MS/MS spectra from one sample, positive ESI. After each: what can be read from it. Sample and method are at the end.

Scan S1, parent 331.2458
95.085	100% <C7H11+>
97.065	19% <C6H9O+>
97.101	55% <C7H13+>
105.068	13% <C8H9+>
107.083	37%
109.103	17% <C8H13+>
111.112	12%
113.098	32% <C7H13O+>
119.085	11% <C9H11+>
121.099	87%
122.110	19%
131.082	14%
135.080	13% <C9H11O+>
135.116	24% <C10H15+>
139.112	50% <C9H15O+>
141.126	20% <C9H17O+>
147.113	11%
153.126	14% <C10H17O+>
163.111	12% <C11H15O+>
165.126	35% <C11H17O+>
167.106	14% <C10H15O2+>
170.924	13%
172.863	16%
190.867	17%
200.874	15%
204.870	11%
208.883	19%
277.217	24% <C18H29O2+ (loss of 3 H2O)>
Result: Tentative composition C18H35O5+. A better scan would help confirm this. (p = 0.55). RT 494 s.

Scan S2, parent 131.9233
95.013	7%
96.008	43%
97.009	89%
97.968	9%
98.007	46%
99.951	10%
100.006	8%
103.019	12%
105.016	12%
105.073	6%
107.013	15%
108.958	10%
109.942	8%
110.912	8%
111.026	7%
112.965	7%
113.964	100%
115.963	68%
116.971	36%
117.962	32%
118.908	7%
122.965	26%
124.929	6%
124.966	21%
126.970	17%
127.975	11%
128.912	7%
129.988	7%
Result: Reads as inorganic or metal-containing ion. (p = 0.80). RT 498 s.

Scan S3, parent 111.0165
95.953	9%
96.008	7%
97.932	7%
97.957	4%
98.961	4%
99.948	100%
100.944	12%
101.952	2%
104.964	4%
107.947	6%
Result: Reads as inorganic or metal-containing ion. (p = 0.80). RT 505 s.

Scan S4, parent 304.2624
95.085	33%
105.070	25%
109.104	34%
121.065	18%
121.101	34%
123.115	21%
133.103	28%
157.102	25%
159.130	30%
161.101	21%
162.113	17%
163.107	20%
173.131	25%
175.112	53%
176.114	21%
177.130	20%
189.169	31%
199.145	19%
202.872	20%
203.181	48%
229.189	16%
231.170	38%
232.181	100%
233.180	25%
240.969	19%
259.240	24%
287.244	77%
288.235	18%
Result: Tentative composition C20H34NO+. Some main peaks are unassigned, so the spectrum may be mixed. RT 505 s.

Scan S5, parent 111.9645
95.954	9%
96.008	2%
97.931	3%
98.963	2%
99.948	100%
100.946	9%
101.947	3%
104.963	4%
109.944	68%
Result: Reads as inorganic or metal-containing ion. (p = 0.80). RT 540 s.

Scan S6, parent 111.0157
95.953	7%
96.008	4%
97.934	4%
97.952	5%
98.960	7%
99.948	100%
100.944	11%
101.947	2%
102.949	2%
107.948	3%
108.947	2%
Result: Reads as inorganic or metal-containing ion. (p = 0.80). RT 546 s.

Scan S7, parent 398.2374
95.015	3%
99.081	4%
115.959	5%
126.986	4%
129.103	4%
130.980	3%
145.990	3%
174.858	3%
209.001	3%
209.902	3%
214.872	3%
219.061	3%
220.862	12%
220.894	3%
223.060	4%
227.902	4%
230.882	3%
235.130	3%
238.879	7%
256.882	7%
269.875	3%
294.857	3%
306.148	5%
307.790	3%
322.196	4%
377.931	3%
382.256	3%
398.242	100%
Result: Tentative composition C21H33N3NaO3+. This ion alone may not settle the call. RT 570 s.

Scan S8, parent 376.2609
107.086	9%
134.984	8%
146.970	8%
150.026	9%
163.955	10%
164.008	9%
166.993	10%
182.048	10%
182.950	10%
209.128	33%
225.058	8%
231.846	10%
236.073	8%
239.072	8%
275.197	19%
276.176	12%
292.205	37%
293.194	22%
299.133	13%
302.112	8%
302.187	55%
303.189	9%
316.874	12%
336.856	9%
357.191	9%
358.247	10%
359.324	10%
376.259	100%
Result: Tentative composition C21H34N3O3+. A better scan would help confirm this. RT 571 s.

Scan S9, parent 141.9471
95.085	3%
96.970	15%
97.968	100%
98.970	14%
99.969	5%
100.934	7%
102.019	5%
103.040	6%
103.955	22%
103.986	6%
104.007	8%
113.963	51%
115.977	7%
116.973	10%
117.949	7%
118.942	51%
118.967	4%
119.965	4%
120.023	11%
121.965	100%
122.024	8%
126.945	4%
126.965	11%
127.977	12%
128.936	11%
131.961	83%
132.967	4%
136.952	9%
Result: Reads as inorganic or metal-containing ion. (p = 0.80). RT 578 s.

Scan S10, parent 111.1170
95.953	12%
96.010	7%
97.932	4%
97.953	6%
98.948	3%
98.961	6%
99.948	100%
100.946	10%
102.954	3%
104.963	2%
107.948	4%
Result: Reads as inorganic or metal-containing ion. (p = 0.80). RT 590 s.

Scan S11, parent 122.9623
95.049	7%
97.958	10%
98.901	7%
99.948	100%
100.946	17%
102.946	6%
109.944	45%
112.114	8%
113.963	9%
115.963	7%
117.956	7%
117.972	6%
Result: Reads as inorganic or metal-containing ion. (p = 0.80). RT 592 s.

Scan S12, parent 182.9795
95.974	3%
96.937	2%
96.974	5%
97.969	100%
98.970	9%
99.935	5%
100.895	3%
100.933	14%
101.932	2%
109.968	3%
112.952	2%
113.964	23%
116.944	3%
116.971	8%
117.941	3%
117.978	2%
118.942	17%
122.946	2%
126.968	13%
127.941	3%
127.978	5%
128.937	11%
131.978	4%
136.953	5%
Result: Reads as inorganic or metal-containing ion. (p = 0.80). RT 595 s.

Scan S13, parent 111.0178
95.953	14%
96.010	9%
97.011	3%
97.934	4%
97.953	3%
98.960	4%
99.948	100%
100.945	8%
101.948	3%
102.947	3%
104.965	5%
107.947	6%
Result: Reads as inorganic or metal-containing ion. (p = 0.80). RT 596 s.

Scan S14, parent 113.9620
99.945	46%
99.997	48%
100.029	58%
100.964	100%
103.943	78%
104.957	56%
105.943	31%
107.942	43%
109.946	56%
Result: Reads as inorganic or metal-containing ion. A better scan would help confirm this. (p = 0.71). RT 600 s.

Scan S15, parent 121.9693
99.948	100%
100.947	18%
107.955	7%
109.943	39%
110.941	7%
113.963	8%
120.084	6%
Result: Reads as inorganic or metal-containing ion. (p = 0.80). RT 614 s.

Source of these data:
Organism or sample type: Penicillium solitum
Instrument: compact
Preparation in this study: Cultures grown on Cheese Curd Agar, extracted with acetonitrile, analysed by LC-MS/MS on a Bruker compact instrument.
Extract: acetonitrile
Method: LC-MS/MS, Bruker compact
Genotype: laeA knockout
Medium: Cheese Curd Agar
Dataset: 20200304 WT laeA P.solitum extracts
Tags: fungi, laeA
Accession: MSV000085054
